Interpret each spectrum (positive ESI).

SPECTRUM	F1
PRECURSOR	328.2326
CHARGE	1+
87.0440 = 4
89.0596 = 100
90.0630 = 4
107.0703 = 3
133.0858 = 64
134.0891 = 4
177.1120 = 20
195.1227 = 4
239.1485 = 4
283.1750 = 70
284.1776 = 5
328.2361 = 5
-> [M+NH4]+ of C14H30O7; best candidate, uncertain: CCOCCOCCOCCOCCOCCOCCO. Class: Organooxygen compounds. Confidence 0.62. RT = 0.9 min.
Ranked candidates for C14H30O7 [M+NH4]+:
0.62 CCOCCOCCOCCOCCOCCOCCO
0.38 not listed
Fragment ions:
89.0596 = C4H9O2+
133.0858 = C6H13O3+
177.1120 = C8H17O4+
283.1750 = C12H27O7+ (loss of C2H7N)
328.2361 = C14H34NO7+ (precursor)

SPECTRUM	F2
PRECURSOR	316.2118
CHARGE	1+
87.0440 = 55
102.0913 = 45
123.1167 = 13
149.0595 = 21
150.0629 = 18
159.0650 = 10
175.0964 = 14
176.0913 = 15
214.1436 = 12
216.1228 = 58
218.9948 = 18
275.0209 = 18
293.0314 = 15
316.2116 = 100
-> Likely formula C16H29NO5 ([M+H]+, ion C16H30NO5+). Confidence 0.75. RT = 0.9 min.
Ranked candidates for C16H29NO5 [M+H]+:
0.38 COC(=O)CCC(=O)OCCN1C(C)(C)CC(O)CC1(C)C
0.15 C=C(CC(=O)OC)OOCCN1C(C)(C)CC(O)CC1(C)C
0.04 COC(=O)CCC(=O)OCCN1C(C)(C)CCC(O)C1(C)C
0.43 not listed
Fragment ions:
87.0440 = C4H7O2+
102.0913 = C5H12NO+
123.1167 = C9H15+
149.0595 = C9H9O2+
159.0650 = C7H11O4+
175.0964 = C8H15O4+
176.0913 = C7H14NO4+
214.1436 = C11H20NO3+
216.1228 = C10H18NO4+
316.2116 = C16H30NO5+ (precursor)

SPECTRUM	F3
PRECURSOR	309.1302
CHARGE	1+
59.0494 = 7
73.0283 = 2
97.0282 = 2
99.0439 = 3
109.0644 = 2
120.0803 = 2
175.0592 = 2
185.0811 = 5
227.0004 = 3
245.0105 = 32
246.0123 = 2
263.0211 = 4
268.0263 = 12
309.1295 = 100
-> Best ion formula, uncertain: C14H22NaO6+. This ion alone may not settle the call. RT = 0.9 min

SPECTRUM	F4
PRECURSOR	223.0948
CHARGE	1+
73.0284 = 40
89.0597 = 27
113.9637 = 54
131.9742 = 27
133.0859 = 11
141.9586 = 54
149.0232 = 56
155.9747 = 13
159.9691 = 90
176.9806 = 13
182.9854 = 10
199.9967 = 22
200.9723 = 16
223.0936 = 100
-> Best ion formula, uncertain: C10H16NaO4+. This spectrum alone may not be enough to confirm it. Much of the strong signal is not assigned to this ion. RT = 1.0 min

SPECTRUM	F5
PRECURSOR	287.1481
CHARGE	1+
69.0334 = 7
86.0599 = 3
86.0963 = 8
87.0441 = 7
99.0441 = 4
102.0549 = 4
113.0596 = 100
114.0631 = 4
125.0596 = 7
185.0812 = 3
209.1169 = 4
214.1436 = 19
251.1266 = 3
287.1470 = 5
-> [M+H]+ of C14H22O6; best candidate, uncertain: C=C(C)C(=O)OCCOCCOCCOC(=O)C(=C)C. This scan alone may not settle the call. Confidence 0.70. RT = 1.0 min.
Ranked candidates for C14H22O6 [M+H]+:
0.70 C=C(C)C(=O)OCCOCCOCCOC(=O)C(=C)C
0.30 not listed
Fragment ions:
69.0334 = C4H5O+
87.0441 = C4H7O2+
99.0441 = C5H7O2+
113.0596 = C6H9O2+
125.0596 = C7H9O2+
209.1169 = C12H17O3+ (loss of C2H6O3)
287.1470 = C14H23O6+ (precursor)

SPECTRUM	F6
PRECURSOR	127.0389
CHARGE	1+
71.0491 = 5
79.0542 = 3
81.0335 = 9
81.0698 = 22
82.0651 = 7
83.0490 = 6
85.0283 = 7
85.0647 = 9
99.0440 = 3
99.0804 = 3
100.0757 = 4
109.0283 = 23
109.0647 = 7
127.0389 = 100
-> Composition C6H7O3+; not identified further. RT = 1.0 min

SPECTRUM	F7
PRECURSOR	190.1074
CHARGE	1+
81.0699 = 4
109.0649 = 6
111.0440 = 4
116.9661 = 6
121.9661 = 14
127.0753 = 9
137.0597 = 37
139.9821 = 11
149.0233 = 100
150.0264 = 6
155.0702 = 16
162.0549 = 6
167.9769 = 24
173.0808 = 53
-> Likely formula C8H12O4 ([M+NH4]+, ion C8H16NO4+). Much of the strong signal is not assigned to this ion. RT = 1.0 min

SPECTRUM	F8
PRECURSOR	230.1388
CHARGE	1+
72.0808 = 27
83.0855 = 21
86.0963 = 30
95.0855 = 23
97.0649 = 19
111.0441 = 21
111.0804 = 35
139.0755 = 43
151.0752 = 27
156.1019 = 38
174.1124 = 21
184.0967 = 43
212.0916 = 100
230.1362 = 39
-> Best ion formula, uncertain: C11H20NO4+. Confidence 0.76. RT = 1.0 min.
Fragment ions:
83.0855 = C6H11+
95.0855 = C7H11+
97.0649 = C6H9O+
111.0441 = C6H7O2+
111.0804 = C7H11O+
139.0755 = C8H11O2+ (loss of C3H9NO2)
151.0752 = C9H11O2+ (loss of C2H9NO2)
156.1019 = C8H14NO2+ (loss of C3H6O2)
174.1124 = C8H16NO3+ (loss of C3H4O)
184.0967 = C9H14NO3+ (loss of C2H6O)
230.1362 = C11H20NO4+ (precursor)

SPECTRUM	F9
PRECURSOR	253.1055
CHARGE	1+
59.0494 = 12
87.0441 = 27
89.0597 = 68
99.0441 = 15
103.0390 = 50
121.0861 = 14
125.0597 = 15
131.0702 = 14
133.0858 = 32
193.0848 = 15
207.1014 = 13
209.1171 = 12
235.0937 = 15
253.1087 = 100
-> Losses from the precursor: C2H4O2 to 193.0848. Fragments with one fitting formula: 133.0858 C6H13O3+, 131.0702 C6H11O3+, 125.0597 C7H9O2+, 121.0861 C5H13O3+, 103.0390 C4H7O3+, 99.0441 C5H7O2+, 89.0597 C4H9O2+, 87.0441 C4H7O2+, 59.0494 C3H7O+. Tentative formulas, best first: C7H18N4O4P+, score 0.49. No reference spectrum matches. RT = 1.0 min

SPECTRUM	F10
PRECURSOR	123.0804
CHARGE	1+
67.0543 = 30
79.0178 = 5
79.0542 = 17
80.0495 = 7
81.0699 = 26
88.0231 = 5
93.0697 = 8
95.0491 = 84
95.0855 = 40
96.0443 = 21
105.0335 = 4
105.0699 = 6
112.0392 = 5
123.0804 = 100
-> Likely formula C8H10O ([M+H]+, ion C8H11O+). Confidence 0.85. RT = 1.0 min.
Fragment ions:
67.0543 = C5H7+ (loss of C3H4O)
79.0178 = C5H3O+ (loss of C3H8)
79.0542 = C6H7+ (loss of C2H4O)
81.0699 = C6H9+ (loss of C2H2O)
93.0697 = C7H9+ (loss of CH2O)
95.0491 = C6H7O+ (loss of C2H4)
95.0855 = C7H11+ (loss of CO)
105.0699 = C8H9+ (loss of H2O)
123.0804 = C8H11O+ (precursor)

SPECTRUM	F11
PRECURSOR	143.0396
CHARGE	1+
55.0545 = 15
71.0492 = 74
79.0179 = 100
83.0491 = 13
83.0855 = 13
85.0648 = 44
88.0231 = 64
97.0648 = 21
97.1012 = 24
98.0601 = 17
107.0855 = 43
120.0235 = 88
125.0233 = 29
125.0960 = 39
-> Fragments with one fitting formula: 98.0601 C5H8NO+, 97.0648 C6H9O+, 83.0491 C5H7O+, 71.0492 C4H7O+. Formula: undetermined. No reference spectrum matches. RT = 1.0 min

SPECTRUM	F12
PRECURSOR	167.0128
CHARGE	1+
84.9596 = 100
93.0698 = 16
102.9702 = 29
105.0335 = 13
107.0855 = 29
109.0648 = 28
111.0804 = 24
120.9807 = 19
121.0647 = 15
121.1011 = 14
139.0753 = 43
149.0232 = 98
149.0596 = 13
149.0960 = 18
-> Likely inorganic or metal-containing ion. This scan alone may not settle the call. Confidence 0.78. RT = 1.0 min

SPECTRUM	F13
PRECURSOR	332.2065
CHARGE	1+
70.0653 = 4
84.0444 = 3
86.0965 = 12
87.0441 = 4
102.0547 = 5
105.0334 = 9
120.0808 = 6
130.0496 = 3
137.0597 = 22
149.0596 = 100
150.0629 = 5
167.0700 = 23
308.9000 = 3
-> Likely formula C16H26O6 ([M+NH4]+, ion C16H30NO6+). This scan alone may not settle the call. Confidence 0.72. RT = 1.1 min.
Fragment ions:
87.0441 = C4H7O2+
105.0334 = C7H5O+
137.0597 = C8H9O2+
149.0596 = C9H9O2+
167.0700 = C9H11O3+

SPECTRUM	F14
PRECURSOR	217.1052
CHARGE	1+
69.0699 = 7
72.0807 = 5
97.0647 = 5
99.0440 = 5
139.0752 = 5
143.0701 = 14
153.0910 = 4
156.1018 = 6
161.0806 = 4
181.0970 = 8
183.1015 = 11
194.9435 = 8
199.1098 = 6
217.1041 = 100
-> Fragments with one fitting formula: 161.0806 C7H13O4+, 153.0910 C9H13O2+, 143.0701 C7H11O3+, 99.0440 C5H7O2+, 97.0647 C6H9O+, 72.0807 C4H10N+, 69.0699 C5H9+. Formula: undetermined. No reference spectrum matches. RT = 1.1 min

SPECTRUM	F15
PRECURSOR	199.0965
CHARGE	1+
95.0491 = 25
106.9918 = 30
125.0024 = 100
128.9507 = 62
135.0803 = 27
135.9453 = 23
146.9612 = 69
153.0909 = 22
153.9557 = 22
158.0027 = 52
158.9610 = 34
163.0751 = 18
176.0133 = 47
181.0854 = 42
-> Likely formula C10H14O4 ([M+H]+, ion C10H15O4+). Much of the strong signal is not assigned to this ion. RT = 1.1 min

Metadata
Source given for the study: built environment
Acquired on: Q Exactive
This injection: surface location: stair_handrail; material: metal surface swab; setting: office building; extract: 50% ethanol; method: C18 positive ESI Q Exactive Plus
Title: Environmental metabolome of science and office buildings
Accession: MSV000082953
